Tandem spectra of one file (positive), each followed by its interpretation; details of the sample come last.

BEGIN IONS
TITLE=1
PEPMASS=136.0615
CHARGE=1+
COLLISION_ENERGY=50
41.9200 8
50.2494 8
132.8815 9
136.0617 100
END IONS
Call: The ion is C5H6N5+. This scan alone may not settle the call. Elutes at 657 s.

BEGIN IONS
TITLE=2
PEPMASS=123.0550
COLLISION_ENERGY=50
54.8543 3
63.8620 3
76.0943 11
80.0494 22 C5H6N+
107.5066 4
123.0551 100 precursor
END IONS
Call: C6H7N2O+; most likely C6H6N2O as [M+H]+. No structure assigned. This scan alone may not settle the call. Confidence 0.80. Elutes at 657 s.
Structure candidates for C6H6N2O [M+H]+, most likely first: Nicotinamide, NC(=O)c1cccnc1: 0.39 | 4H-pyrrolo[1,2-e][1,2,5]oxadiazine, C1=NOc2cccn2C1: 0.13 | Isonicotinamide, NC(=O)c1ccncc1: 0.07 | none of these: 0.41

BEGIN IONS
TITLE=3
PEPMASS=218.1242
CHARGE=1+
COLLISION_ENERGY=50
60.0556 47
70.0653 100 C4H8N+
101.9389 28
117.9712 35
175.1190 60 C6H15N4O2+
END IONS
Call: Tentative composition C7H16N5O3+. Confidence 0.89. Elutes at 657 s.
Structure candidates for C7H15N5O3 [M+H]+, most likely first: NC(=O)NC(CCCN=C(N)N)C(=O)O: 0.10 | 2-amino-5-(carbamimidoylcarbamoylamino)pentanoic acid, N=C(N)NC(=O)NCCCC(N)C(=O)O: 0.03 | none of these: 0.87

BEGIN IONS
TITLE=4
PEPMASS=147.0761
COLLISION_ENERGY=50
43.0080 6
44.0494 7 C2H6N+
72.0806 11 C4H10N+
84.0443 100 C4H6NO+
102.0547 9 C4H8NO2+
124.1008 6
130.0493 32 C5H8NO3+
END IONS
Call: Tentatively Glutamine, NC(=O)CCC(N)C(=O)O or a related isomer (C5H10N2O3, [M+H]+). Class: Carboxylic acids and derivatives. Confidence 0.55. Elutes at 657 s.
Structure candidates for C5H10N2O3 [M+H]+, most likely first: Glutamine, NC(=O)CCC(N)C(=O)O: 0.45 | none of these: 0.55

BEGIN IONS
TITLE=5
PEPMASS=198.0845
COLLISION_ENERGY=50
60.0807 24 C3H10N+
68.0496 7 C4H6N+
88.8635 2
95.0602 100 C5H7N2+
126.0335 2
154.1338 17
END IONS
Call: [M+Na]+ of C6H13N3O3, probably Citrulline, NC(=O)NCCCC(N)C(=O)O. Class: Carboxylic acids and derivatives. This ion alone may not settle the call. Confidence 0.88. The spectrum may be mixed. Elutes at 657 s.

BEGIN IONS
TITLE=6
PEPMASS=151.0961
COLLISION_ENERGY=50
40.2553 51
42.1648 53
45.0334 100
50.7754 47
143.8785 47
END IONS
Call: The ion is C6H15O4+. This scan alone may not settle the call. Much of the strong signal is not assigned to this ion. Elutes at 658 s.

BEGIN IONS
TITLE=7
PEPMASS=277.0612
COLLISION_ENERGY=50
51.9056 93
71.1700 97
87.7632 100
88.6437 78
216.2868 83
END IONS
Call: The ion is C8H18KN2O4S+. This ion alone may not settle the call. Much of the strong signal is not assigned to this ion. Elutes at 658 s.

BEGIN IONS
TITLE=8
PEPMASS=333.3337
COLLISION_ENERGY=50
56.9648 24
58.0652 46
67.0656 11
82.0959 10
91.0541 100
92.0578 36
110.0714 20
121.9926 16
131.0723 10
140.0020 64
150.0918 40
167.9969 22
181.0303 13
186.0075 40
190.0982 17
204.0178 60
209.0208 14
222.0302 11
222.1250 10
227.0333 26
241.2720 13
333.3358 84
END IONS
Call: The ion is C23H42N+. What was isolated is the M+1 isotope of that ion. The spectrum may be mixed. Elutes at 658 s.

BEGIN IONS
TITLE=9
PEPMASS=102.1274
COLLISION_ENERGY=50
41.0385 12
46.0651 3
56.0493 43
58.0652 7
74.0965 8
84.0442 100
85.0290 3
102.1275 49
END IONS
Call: The ion is C6H16N+. The spectrum may be mixed. Elutes at 658 s.

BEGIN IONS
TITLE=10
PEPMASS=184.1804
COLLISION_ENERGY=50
72.0810 100 C4H10N+
78.5711 48
81.2337 46
86.0968 57 C5H12N+
END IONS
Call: The ion is C10H22N3+. This scan alone may not settle the call. Confidence 0.97. Elutes at 658 s.

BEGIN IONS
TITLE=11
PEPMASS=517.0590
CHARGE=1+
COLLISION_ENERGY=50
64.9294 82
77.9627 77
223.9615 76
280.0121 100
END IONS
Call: Likely inorganic or metal-containing ion. Confidence 0.65. Elutes at 658 s.

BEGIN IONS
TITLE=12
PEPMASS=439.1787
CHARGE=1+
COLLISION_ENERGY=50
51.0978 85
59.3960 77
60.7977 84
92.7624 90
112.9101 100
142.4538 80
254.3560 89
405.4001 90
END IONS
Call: The ion is C17H28N4NaO8+. This ion alone may not settle the call. Much of the strong signal is not assigned to this ion. Elutes at 659 s.

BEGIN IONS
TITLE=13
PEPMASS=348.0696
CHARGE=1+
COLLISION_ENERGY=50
58.8980 1
97.0282 9 C5H5O2+
98.0617 1
136.0616 100 C5H6N5+
225.8150 1
241.7918 1
255.9157 1
258.0296 2
END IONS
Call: [M+H]+ of C10H14N5O7P; best candidate, uncertain: adenosine 5'-monophosphate, Nc1ncnc2c1ncn2C1OC(COP(=O)(O)O)C(O)C1O. Confidence 0.61. Elutes at 659 s.
Structure candidates for C10H14N5O7P [M+H]+, most likely first: adenosine 5'-monophosphate, Nc1ncnc2c1ncn2C1OC(COP(=O)(O)O)C(O)C1O: 0.61 | 2'-Adenylic acid, Nc1ncnc2c1ncn2C1OC(CO)C(O)C1OP(=O)(O)O: 0.10 | none of these: 0.29

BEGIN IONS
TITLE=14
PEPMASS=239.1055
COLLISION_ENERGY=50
57.8976 6
70.0651 13 C4H8N+
84.0807 10 C5H10N+
88.0755 19 C4H10NO+
89.0598 11 C4H9O2+
131.1179 20 C6H15N2O+ from *N1CCN(CCO)CC1
224.7626 6
239.1054 100 precursor
END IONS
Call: [M+H]+ of C8H18N2O4S, probably 4-(2-Hydroxyethyl)-1-piperazineethanesulfonic acid, O=S(=O)(O)CCN1CCN(CCO)CC1. Confidence 0.89. Elutes at 659 s.
Structure candidates for C8H18N2O4S [M+H]+, most likely first: 4-(2-Hydroxyethyl)-1-piperazineethanesulfonic acid, O=S(=O)(O)CCN1CCN(CCO)CC1: 0.89 | none of these: 0.11

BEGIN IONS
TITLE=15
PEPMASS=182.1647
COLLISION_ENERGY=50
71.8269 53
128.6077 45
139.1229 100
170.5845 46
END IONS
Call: The ion is C10H20N3+. This scan alone may not settle the call. Much of the strong signal is not assigned to this ion. Elutes at 659 s.

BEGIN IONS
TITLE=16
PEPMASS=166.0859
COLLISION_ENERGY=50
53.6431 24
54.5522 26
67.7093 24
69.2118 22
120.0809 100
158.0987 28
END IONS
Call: The ion is C9H12NO2+. This scan alone may not settle the call. Much of the strong signal is not assigned to this ion. Elutes at 659 s.

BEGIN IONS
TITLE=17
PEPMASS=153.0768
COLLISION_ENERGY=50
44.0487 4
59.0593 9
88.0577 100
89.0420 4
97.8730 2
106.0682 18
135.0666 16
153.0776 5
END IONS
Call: Neutral losses: H2O to 135.0666. Fragments with one fitting formula: 135.0666 C6H7N4+. Elutes at 660 s.

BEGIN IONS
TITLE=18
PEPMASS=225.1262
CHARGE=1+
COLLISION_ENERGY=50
58.0650 100 C3H8N+
58.6784 13
91.2828 14
168.0687 96 C5H14NO3S+
225.1269 39 precursor
END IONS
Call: The ion is C8H21N2O3S+. Confidence 0.99. Elutes at 660 s.
Structure candidates for C8H21N2O3S [M]+, most likely first: 3-aminopropyl-dimethyl-(3-sulfopropyl)azanium, C[N+](C)(CCCN)CCCS(=O)(=O)O: 0.30 | none of these: 0.70

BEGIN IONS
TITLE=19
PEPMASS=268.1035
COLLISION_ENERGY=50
50.8123 9
73.9189 9
136.0619 100 C5H6N5+
END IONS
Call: The ion is C10H14N5O4+. This scan alone may not settle the call. Confidence 0.97. Elutes at 660 s.
Structure candidates for C10H13N5O4 [M+H]+, most likely first: 2-(hydroxymethyl)-5-(2-imino-1H-purin-9-yl)oxolane-3,4-diol, N=c1nc2c(c[nH]1)ncn2C1OC(CO)C(O)C1O: 0.10 | Adenosine, Nc1ncnc2c1ncn2C1OC(CO)C(O)C1O: 0.04 | 2-(6-aminopurin-9-yl)oxane-3,4,5-triol, Nc1ncnc2c1ncn2C1OCC(O)C(O)C1O: 0.03 | none of these: 0.83

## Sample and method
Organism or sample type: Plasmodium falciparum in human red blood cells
Mass spectrometer: Thermo Orbitrap Exploris 240
Time: 12 h
Treatment: vehicle (DMSO)
Health: infected
Strain: PfD7-GFP
Material: red blood cells
This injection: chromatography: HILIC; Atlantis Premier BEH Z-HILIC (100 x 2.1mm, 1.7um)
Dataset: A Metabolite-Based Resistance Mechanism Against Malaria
